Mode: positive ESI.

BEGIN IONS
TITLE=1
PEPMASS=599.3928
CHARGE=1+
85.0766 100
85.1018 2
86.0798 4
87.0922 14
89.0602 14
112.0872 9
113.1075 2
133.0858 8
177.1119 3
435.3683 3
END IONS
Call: By mass alone: 133.0858 C6H13O3+, 112.0872 C5H10N3+, 89.0602 C4H9O2+, 87.0922 C4H11N2+, 85.0766 C4H9N2+. RT 6.1 min.

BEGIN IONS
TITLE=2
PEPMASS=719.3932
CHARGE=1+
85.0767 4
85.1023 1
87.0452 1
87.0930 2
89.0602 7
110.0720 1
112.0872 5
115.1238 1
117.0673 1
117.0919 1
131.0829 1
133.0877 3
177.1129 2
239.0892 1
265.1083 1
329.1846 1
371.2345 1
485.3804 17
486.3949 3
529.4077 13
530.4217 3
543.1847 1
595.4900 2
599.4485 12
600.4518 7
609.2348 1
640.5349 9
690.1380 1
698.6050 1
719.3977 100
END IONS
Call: By mass alone: 112.0872 C5H10N3+, 89.0602 C4H9O2+, 85.0767 C4H9N2+. Commonly read as 89.0602 (polyethylene glycol unit), though other structures fit. RT 6.7 min.

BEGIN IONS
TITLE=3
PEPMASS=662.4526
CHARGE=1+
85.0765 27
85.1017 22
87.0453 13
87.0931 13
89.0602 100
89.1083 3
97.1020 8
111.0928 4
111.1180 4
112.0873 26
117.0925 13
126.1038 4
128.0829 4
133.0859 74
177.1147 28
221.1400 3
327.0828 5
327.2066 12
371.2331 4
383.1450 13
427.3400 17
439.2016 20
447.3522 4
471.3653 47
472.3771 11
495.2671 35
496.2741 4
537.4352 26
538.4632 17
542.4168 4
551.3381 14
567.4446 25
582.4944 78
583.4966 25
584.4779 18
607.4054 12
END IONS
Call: By mass alone: 133.0859 C6H13O3+, 112.0873 C5H10N3+, 89.0602 C4H9O2+, 85.1017 C6H13+, 85.0765 C4H9N2+. Commonly read as 133.0859 (polyethylene glycol unit), 89.0602 (polyethylene glycol unit), though other structures fit. RT 6.4 min.

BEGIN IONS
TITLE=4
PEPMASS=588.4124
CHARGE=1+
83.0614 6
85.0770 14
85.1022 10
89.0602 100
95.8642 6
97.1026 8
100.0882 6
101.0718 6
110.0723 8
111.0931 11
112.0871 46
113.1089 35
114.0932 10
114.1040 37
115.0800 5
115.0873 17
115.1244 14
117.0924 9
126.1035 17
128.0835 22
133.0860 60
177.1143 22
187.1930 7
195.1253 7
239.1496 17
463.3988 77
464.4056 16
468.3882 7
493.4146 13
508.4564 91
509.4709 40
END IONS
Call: Mass differences fit SO3 to 508.4564. By mass alone: 133.0860 C6H13O3+, 115.0873 C5H11N2O+, 112.0871 C5H10N3+, 89.0602 C4H9O2+. Commonly read as 133.0860 (polyethylene glycol unit), 89.0602 (polyethylene glycol unit), though other structures fit. RT 6.7 min.

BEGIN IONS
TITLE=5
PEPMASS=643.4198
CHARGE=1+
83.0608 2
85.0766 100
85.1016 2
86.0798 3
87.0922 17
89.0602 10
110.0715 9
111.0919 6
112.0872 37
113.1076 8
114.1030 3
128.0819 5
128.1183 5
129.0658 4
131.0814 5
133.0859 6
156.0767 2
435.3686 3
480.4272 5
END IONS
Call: By mass alone: 133.0859 C6H13O3+, 131.0814 C5H11N2O2+, 128.0819 C5H10N3O+, 113.1076 C6H13N2+, 112.0872 C5H10N3+, 111.0919 C6H11N2+, 110.0715 C5H8N3+, 89.0602 C4H9O2+, 87.0922 C4H11N2+, 85.0766 C4H9N2+. RT 6.1 min.

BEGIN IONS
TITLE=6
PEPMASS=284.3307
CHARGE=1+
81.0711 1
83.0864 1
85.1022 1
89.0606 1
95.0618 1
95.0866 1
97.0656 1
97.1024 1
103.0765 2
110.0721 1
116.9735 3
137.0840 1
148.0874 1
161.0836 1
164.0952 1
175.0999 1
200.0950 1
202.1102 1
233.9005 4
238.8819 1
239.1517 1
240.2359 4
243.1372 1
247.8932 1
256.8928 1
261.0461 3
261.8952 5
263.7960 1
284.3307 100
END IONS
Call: Tentative composition C19H42N+. This spectrum alone may not be enough to confirm it. RT 6.6 min.

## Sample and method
Source: Homo sapiens
MS platform: Q Exactive
Preparation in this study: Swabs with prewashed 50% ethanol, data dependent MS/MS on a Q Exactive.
This injection: material: skin or object surface swab; extract: 50% ethanol swab
Title: MS Group 4 Person 4.1 through 4.4
